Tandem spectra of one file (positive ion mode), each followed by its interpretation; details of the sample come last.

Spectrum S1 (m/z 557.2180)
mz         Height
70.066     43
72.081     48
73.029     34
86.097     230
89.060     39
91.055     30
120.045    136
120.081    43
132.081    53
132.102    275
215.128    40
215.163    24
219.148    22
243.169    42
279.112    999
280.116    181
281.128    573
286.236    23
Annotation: Tentatively 3-benzylidene-4-methyl-1H-1,4-benzodiazepine-2,5-dione, CN1C(=O)c2ccccc2NC(=O)C1=Cc1ccccc1 or a related isomer (C17H14N2O2, [2M+H]+). Another ion of the same compound would help confirm this. (p = 0.54). Retention time: 3.9 min.
Annotated peaks: 281.128 C17H17N2O2+; 279.112 C17H15N2O2+; 132.102 C6H14NO2+; 132.081 C9H10N+; 120.081 C8H10N+; 120.045 C7H6NO+; 86.097 C5H12N+; 72.081 C4H10N+; 70.066 C4H8N+

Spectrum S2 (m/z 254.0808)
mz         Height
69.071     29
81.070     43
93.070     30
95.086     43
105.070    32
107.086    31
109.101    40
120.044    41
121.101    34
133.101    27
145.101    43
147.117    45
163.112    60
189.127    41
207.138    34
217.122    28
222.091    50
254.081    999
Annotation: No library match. Formula: undetermined. Low-mass fragments fit 107.086 C8H11+, 105.070 C8H9+, 95.086 C7H11+, 93.070 C7H9+, 81.070 C6H9+. Retention time: 3.9 min.

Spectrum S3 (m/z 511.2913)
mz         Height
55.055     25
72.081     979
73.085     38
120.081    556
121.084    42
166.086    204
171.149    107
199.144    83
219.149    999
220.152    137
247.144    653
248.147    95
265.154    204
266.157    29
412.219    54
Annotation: Likely Bilaid A, CC(C)C(NC(=O)C(N)Cc1ccccc1)C(=O)NC(C(=O)NC(Cc1ccccc1)C(=O)O)C(C)C or a close isomer (C28H38N4O5, [M+H]+). (p = 0.72). Retention time: 3.9 min.
Candidates for C28H38N4O5 [M+H]+, with the chance of each: 72% Bilaid A, CC(C)C(NC(=O)C(N)Cc1ccccc1)C(=O)NC(C(=O)NC(Cc1ccccc1)C(=O)O)C(C)C; 28% something else
Annotated peaks: 265.154 C14H21N2O3+; 247.144 C14H19N2O2+; 219.149 C13H19N2O+; 199.144 C10H19N2O2+; 171.149 C9H19N2O+; 166.086 C9H12NO2+; 120.081 C8H10N+; 72.081 C4H10N+

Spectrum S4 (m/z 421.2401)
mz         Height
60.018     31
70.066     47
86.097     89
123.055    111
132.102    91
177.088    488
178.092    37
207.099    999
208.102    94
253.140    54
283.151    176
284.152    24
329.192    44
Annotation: [M+H]+ of C16H32N6O7, probably COCOCN(COC)c1nc(N(COC)COC)nc(N(COC)COC)n1. Likely class: Organonitrogen compounds. (p = 0.74). Retention time: 3.9 min.
Candidates for C16H32N6O7 [M+H]+, with the chance of each: 74% COCOCN(COC)c1nc(N(COC)COC)nc(N(COC)COC)n1; 26% something else
Annotated peaks: 283.151 C10H23N2O7+; 253.140 C9H21N2O6+; 132.102 C6H14NO2+; 123.055 C6H7N2O+; 86.097 C5H12N+; 70.066 C4H8N+

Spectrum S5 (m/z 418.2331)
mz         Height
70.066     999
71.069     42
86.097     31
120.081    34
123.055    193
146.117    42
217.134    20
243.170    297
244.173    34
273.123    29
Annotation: Ion formula probably C22H32N3O5+. (p = 0.59). Retention time: 4.0 min.
Annotated peaks: 243.170 C12H23N2O3+; 146.117 C7H16NO2+; 123.055 C6H7N2O+; 70.066 C4H8N+

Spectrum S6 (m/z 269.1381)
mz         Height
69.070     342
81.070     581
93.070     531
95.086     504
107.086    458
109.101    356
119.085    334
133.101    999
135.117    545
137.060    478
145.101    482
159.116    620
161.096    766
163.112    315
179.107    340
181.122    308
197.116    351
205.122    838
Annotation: Ion C14H21O5+, likely [M+H]+ of C14H20O5; structure open. (p = 0.86). Retention time: 4.0 min.
Annotated peaks: 205.122 C13H17O2+ (loss of CH2O2 + H2O); 181.122 C11H17O2+ (loss of C3H4O3); 179.107 C11H15O2+ (loss of C3H6O3); 163.112 C11H15O+; 161.096 C11H13O+; 159.116 C12H15+; 145.101 C11H13+; 137.060 C8H9O2+; 133.101 C10H13+; 119.085 C9H11+; 109.101 C8H13+; 107.086 C8H11+; 95.086 C7H11+; 93.070 C7H9+; 81.070 C6H9+; 69.070 C5H9+

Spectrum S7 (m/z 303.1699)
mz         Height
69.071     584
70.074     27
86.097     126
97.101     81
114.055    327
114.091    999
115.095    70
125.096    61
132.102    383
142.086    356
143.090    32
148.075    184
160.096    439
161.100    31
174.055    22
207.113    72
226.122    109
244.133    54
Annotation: Ion C17H23N2O3+, likely [M+H]+ of C17H22N2O3; structure open. (p = 0.78). Retention time: 4.0 min.
Annotated peaks: 244.133 C15H18NO2+ (loss of C2H5NO); 207.113 C11H15N2O2+ (loss of C6H8O); 160.096 C7H14NO3+; 148.075 C9H10NO+; 142.086 C7H12NO2+; 132.102 C6H14NO2+; 125.096 C8H13O+; 114.091 C6H12NO+; 114.055 C5H8NO2+; 97.101 C7H13+; 86.097 C5H12N+; 69.071 C5H9+

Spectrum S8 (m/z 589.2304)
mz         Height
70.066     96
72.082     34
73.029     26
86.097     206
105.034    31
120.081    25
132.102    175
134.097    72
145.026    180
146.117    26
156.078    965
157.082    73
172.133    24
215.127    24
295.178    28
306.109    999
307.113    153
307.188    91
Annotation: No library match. Formula: undetermined. Low-mass fragments fit 134.097 C9H12N+, 132.102 C6H14NO2+, 86.097 C5H12N+. Possible markers: 86.097 (leucine or isoleucine immonium). Retention time: 4.1 min.

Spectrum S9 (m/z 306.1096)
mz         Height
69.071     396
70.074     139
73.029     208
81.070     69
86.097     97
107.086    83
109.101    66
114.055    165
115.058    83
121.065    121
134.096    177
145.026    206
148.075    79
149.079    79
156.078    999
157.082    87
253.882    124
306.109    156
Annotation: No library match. Formula: undetermined. Low-mass fragments fit 134.096 C9H12N+, 121.065 C8H9O+, 114.055 C5H8NO2+, 109.101 C8H13+, 107.086 C8H11+, 86.097 C5H12N+, 81.070 C6H9+, 73.029 C3H5O2+. Retention time: 4.1 min.

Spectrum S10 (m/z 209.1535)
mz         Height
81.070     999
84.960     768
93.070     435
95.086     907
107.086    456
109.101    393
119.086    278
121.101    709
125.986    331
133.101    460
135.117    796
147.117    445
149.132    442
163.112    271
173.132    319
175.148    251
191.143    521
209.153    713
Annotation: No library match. Formula: undetermined. Precursor loses H2O to 191.143, 2 H2O to 173.132, C2H6O to 163.112, C2H4O2 to 149.132. Low-mass fragments fit 163.112 C11H15O+, 149.132 C11H17+, 147.117 C11H15+, 133.101 C10H13+, 119.086 C9H11+, 109.101 C8H13+, 107.086 C8H11+, 95.086 C7H11+, 93.070 C7H9+, 81.070 C6H9+. Retention time: 4.1 min.

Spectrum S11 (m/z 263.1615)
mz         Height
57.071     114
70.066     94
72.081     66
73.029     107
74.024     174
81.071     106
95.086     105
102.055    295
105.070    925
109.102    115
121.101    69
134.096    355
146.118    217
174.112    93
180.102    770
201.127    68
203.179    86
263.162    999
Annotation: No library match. Formula: undetermined. Low-mass fragments fit 174.112 C8H16NO3+, 146.118 C7H16NO2+, 109.102 C8H13+, 102.055 C4H8NO2+, 95.086 C7H11+, 73.029 C3H5O2+, 72.081 C4H10N+. Retention time: 4.2 min.

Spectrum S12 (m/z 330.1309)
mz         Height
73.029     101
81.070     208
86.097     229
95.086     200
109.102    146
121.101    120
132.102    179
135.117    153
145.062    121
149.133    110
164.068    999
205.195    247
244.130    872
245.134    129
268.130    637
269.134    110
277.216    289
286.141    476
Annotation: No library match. Formula candidates: C16H21NNaO5+ (score 0.08, explains 72%). Precursor loses CO2 to 286.141, C3H2O3 to 244.130. Low-mass fragments fit 149.133 C11H17+, 132.102 C6H14NO2+, 109.102 C8H13+, 95.086 C7H11+, 86.097 C5H12N+, 81.070 C6H9+, 73.029 C3H5O2+. Possible markers: 86.097 (leucine or isoleucine immonium). Retention time: 4.2 min.

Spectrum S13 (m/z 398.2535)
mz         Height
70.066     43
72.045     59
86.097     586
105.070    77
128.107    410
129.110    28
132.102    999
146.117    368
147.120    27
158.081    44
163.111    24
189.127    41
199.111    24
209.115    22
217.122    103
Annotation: Ion C21H36NO6+, likely [M+H]+ of C21H35NO6; structure open. (p = 0.78). Retention time: 4.2 min.
Annotated peaks: 217.122 C14H17O2+; 189.127 C13H17O+; 158.081 C7H12NO3+; 146.117 C7H16NO2+; 132.102 C6H14NO2+; 128.107 C7H14NO+; 105.070 C8H9+; 86.097 C5H12N+; 72.045 C3H6NO+; 70.066 C4H8N+

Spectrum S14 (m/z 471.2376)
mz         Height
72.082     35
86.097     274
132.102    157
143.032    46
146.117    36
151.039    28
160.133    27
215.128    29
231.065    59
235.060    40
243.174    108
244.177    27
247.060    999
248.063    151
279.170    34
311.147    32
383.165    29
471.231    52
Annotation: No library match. Formula: undetermined. Low-mass fragments fit 132.102 C6H14NO2+, 86.097 C5H12N+. Possible markers: 86.097 (leucine or isoleucine immonium). Retention time: 4.2 min.

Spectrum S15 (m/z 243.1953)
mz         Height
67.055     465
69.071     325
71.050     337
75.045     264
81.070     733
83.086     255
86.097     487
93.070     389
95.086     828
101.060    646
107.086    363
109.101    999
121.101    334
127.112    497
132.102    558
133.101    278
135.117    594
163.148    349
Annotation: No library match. Formula: undetermined. Low-mass fragments fit 127.112 C8H15O+, 109.101 C8H13+, 101.060 C5H9O2+, 95.086 C7H11+, 83.086 C6H11+, 81.070 C6H9+, 75.045 C3H7O2+. Retention time: 4.2 min.

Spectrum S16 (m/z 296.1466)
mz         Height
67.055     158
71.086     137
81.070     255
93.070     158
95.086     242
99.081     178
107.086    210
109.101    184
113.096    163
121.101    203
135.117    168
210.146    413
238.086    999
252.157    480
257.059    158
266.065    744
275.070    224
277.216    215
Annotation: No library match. Formula: undetermined. Precursor loses CO2 to 252.157, C3H2O3 to 210.146. Low-mass fragments fit 113.096 C7H13O+, 109.101 C8H13+, 107.086 C8H11+, 99.081 C6H11O+, 95.086 C7H11+, 93.070 C7H9+, 81.070 C6H9+. Retention time: 4.3 min.

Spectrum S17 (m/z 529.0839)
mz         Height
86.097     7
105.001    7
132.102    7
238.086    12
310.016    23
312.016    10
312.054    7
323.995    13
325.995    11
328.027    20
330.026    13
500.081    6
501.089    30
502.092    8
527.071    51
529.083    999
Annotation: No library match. Formula: undetermined. Low-mass fragments fit 132.102 C6H14NO2+, 86.097 C5H12N+. Retention time: 4.3 min.

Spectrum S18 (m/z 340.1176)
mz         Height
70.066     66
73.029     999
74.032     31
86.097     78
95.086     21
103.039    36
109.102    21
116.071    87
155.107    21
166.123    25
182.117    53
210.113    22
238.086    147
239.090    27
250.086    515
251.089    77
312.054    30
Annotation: Ion formula probably C19H18NO5+. (p = 0.73). Retention time: 4.4 min.
Annotated peaks: 250.086 C16H12NO2+ (loss of C3H6O3); 238.086 C15H12NO2+; 116.071 C5H10NO2+; 73.029 C3H5O2+; 70.066 C4H8N+

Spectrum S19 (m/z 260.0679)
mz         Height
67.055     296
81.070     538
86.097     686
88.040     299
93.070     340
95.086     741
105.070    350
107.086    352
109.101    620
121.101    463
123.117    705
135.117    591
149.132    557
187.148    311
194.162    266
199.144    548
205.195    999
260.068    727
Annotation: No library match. Formula: undetermined. Low-mass fragments fit 123.117 C9H15+, 109.101 C8H13+, 107.086 C8H11+, 105.070 C8H9+, 95.086 C7H11+, 93.070 C7H9+, 86.097 C5H12N+. Possible markers: 86.097 (leucine or isoleucine immonium). Retention time: 4.4 min.

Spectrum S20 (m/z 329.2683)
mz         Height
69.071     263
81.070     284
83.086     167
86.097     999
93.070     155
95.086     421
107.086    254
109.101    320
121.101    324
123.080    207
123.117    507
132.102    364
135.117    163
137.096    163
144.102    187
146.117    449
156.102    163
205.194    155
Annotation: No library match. Formula: undetermined. Low-mass fragments fit 123.117 C9H15+, 123.080 C8H11O+, 109.101 C8H13+, 107.086 C8H11+, 95.086 C7H11+, 93.070 C7H9+, 86.097 C5H12N+, 83.086 C6H11+. Possible markers: 86.097 (leucine or isoleucine immonium). Retention time: 4.5 min.

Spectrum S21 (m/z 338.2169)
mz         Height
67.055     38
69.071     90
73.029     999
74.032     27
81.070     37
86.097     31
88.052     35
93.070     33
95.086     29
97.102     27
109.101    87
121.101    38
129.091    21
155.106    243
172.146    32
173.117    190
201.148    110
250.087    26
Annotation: Ion formula probably C15H32NO7+. (p = 0.55). Retention time: 4.5 min.
Annotated peaks: 201.148 C11H21O3+; 173.117 C9H17O3+; 155.106 C9H15O2+; 109.101 C8H13+; 73.029 C3H5O2+; 69.071 C5H9+

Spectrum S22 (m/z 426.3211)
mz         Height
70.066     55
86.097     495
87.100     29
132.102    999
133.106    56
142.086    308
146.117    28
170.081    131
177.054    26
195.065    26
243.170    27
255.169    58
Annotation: Ion C24H44NO5+, likely [M+H]+ of C24H43NO5; structure open. Likely class: Carboxylic acids and derivatives. (p = 0.84). Retention time: 4.5 min.
Annotated peaks: 170.081 C8H12NO3+; 142.086 C7H12NO2+; 132.102 C6H14NO2+; 86.097 C5H12N+; 70.066 C4H8N+

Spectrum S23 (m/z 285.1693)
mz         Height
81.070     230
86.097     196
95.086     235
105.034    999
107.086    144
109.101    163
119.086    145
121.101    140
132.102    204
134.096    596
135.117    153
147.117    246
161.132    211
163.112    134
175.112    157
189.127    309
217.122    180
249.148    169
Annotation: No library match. Formula: undetermined. Precursor loses 2 H2O to 249.148. Low-mass fragments fit 163.112 C11H15O+, 161.132 C12H17+, 147.117 C11H15+, 134.096 C9H12N+, 132.102 C6H14NO2+, 119.086 C9H11+, 109.101 C8H13+, 107.086 C8H11+, 95.086 C7H11+, 86.097 C5H12N+, 81.070 C6H9+. Possible markers: 86.097 (leucine or isoleucine immonium). Retention time: 4.5 min.

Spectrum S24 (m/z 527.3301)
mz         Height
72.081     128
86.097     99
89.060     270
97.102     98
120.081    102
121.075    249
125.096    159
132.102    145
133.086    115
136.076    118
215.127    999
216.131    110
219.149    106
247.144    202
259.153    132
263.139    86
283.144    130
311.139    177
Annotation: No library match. Formula: undetermined. Low-mass fragments fit 136.076 C8H10NO+, 133.086 C6H13O3+, 132.102 C6H14NO2+, 125.096 C8H13O+, 120.081 C8H10N+, 97.102 C7H13+, 89.060 C4H9O2+, 86.097 C5H12N+. Possible markers: 89.060 (polyethylene glycol unit). Retention time: 4.6 min.

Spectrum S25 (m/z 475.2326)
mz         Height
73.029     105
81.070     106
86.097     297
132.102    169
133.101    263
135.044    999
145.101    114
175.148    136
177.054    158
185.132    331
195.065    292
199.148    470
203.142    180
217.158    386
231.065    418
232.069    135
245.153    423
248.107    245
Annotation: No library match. Formula: undetermined. Low-mass fragments fit 145.101 C11H13+, 132.102 C6H14NO2+, 86.097 C5H12N+. Possible markers: 86.097 (leucine or isoleucine immonium). Retention time: 4.6 min.

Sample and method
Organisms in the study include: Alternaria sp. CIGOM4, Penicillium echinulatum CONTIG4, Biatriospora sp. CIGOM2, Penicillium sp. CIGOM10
MS platform: Q Exactive Plus
Sample metadata: material: fungal solid rice culture extract; extract: methanol-chloroform 1:1, defatted with hexane
Project: SELECTED DEEP SEA SEDIMENT FUNGI CIGOM 20211012
